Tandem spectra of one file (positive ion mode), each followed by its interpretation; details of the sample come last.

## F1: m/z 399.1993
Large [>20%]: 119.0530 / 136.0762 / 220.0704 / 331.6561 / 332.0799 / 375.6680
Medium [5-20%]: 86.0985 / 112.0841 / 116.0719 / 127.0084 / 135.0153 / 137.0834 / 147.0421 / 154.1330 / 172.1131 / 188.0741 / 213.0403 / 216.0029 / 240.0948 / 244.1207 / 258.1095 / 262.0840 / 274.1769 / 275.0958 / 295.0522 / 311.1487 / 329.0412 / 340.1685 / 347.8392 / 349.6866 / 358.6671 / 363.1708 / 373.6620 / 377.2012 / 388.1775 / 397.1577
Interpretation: Small ions: 172.1131 C12H14N+, 154.1330 C8H16N3+, 136.0762 C8H10NO+. Commonly read as 136.0762 (tyrosine immonium), though other structures fit. RT 2.8 min.

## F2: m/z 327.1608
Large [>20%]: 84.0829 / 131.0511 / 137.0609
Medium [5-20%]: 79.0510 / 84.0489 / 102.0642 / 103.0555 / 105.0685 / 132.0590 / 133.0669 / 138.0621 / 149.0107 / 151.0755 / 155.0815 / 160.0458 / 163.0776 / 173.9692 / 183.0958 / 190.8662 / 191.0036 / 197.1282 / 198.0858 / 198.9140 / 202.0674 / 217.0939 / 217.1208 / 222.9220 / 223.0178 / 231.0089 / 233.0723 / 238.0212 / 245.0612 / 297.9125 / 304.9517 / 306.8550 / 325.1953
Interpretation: The ion is C20H23O4+. A better scan would help confirm this. Much of the strong signal is not assigned to this ion. RT 3.1 min.

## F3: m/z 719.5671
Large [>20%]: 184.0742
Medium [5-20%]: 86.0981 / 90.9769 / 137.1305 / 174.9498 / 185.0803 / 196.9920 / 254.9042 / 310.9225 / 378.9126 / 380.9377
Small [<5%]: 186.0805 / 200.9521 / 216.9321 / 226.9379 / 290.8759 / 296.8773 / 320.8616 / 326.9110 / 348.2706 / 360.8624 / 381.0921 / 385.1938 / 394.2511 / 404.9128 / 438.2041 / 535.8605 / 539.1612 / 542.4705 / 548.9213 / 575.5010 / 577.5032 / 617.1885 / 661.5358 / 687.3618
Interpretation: Tentative composition C39H80N2O7P+. A better scan would help confirm this. (p = 0.76). RT 6.4 min.
Peak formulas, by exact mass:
- m/z 184.0742 C5H15NO4P+
- m/z 348.2706 C25H34N+

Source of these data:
Species: Prevotella bivia
Instrument: maXis
Material: bacterial culture
Medium: fecal culture medium with bile salts
Time: 72 h anaerobic incubation
Extract: methanol
Method: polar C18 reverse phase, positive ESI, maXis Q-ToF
Strain: Prevotella bivia DNF00188
Project: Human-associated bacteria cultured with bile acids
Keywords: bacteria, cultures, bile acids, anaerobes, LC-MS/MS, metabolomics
